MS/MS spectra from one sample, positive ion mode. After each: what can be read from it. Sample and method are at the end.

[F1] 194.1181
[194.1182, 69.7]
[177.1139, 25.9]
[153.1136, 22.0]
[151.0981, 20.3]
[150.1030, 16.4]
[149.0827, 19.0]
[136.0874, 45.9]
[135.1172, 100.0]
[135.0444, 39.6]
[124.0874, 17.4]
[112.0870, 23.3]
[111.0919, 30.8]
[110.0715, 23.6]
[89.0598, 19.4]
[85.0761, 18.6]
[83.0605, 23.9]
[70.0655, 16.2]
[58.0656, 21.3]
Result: Tentative composition C11H16NO2+. This spectrum alone may not be enough to confirm it. Observed at 8.3 min.

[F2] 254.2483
[254.2481, 100.0] (C16H32NO+ (precursor))
[212.2376, 37.7] (C14H30N+)
[185.8895, 8.2]
[172.1700, 10.1] (C10H22NO+)
[137.0965, 12.0] (C9H13O+)
[133.0864, 7.8]
[121.1014, 8.1] (C9H13+)
[118.9720, 27.3]
[111.1171, 19.4] (C8H15+)
[97.1014, 23.7] (C7H13+)
[95.0858, 8.4] (C7H11+)
[85.1012, 9.6] (C6H13+)
[83.0858, 41.8] (C6H11+)
[69.0702, 54.0] (C5H9+)
[60.0449, 23.2] (C2H6NO+)
[58.0656, 7.6] (C3H8N+)
[57.0705, 12.3] (C4H9+)
[55.0548, 10.0] (C4H7+)
Result: Likely formula C16H31NO ([M+H]+, ion C16H32NO+). (p = 0.77). Observed at 6.9 min.

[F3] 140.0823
[140.0823, 38.6] (C6H10N3O+ (precursor))
[122.0716, 43.9] (C6H8N3+)
[122.0435, 9.6]
[116.9722, 14.1]
[113.9640, 7.0]
[99.0918, 12.6]
[99.0554, 16.8] (C4H7N2O+)
[98.0966, 13.0]
[98.0714, 100.0] (C4H8N3+)
[97.0762, 11.3] (C5H9N2+)
[95.0605, 13.9] (C5H7N2+)
[82.0653, 5.5] (C5H8N+)
[81.0449, 7.5] (C4H5N2+)
[74.0967, 23.3]
[70.0655, 10.1] (C4H8N+)
[59.0609, 8.8] (C2H7N2+)
[58.0293, 5.5] (C2H4NO+)
[57.0452, 5.8] (C2H5N2+)
Result: Likely formula C6H9N3O ([M+H]+, ion C6H10N3O+). (p = 0.84). Observed at 7.5 min.

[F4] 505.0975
[353.8339, 10.1]
[330.0698, 14.5]
[329.0654, 100.0] (C17H13O7+)
[254.1128, 7.3]
[198.1623, 7.3]
[142.9298, 6.8]
[130.9456, 7.7]
[85.0285, 6.4] (C4H5O2+)
[74.9704, 8.5]
[73.0288, 8.7] (C3H5O2+)
Result: Tentative composition C23H21O13+. (p = 0.83). Observed at 4.1 min.
Possible structures for C23H20O13 [M+H]+ (probability): 0.12 Gomphrenol 3-methylether 4'-glucuronide, COc1c(-c2ccc(OC3OC(C(=O)O)C(O)C(O)C3O)cc2)oc2cc3c(c(O)c2c1=O)OCO3; 0.06 COc1cc(O)c2c(=O)c(OC3OC(C(=O)O)C(O)C(O)C3O)c(-c3ccc4c(c3)OCO4)oc2c1 (in silico); 0.82 other

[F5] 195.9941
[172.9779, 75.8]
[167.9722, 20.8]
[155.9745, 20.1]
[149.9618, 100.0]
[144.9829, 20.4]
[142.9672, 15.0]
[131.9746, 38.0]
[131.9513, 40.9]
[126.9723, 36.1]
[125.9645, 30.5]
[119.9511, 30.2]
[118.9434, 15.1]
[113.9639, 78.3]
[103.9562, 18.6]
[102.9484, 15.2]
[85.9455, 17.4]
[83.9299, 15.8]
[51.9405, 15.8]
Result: Reads as inorganic or metal-containing ion. (p = 0.80). Observed at 10.1 min.

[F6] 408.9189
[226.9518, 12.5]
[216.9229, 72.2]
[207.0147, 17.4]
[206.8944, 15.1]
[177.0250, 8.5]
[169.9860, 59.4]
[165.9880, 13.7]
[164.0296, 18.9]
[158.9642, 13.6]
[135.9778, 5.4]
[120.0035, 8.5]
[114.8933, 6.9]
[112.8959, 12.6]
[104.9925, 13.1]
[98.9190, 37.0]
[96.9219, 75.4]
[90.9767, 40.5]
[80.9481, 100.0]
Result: Reads as inorganic or metal-containing ion. (p = 0.80). Observed at 0.6 min.

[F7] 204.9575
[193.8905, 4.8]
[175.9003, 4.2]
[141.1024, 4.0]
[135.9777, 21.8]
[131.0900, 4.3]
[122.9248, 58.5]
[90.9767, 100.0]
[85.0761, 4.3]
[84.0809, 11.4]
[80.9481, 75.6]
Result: Reads as inorganic or metal-containing ion. (p = 0.80). Observed at 0.6 min.

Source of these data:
Organism or sample type: Rattus norvegicus
Acquired on: Q Exactive
Sample: sex: male
Title: Nicotine Feeding Response Metabolomics
Tags: nicotine, untargetted metabolomics
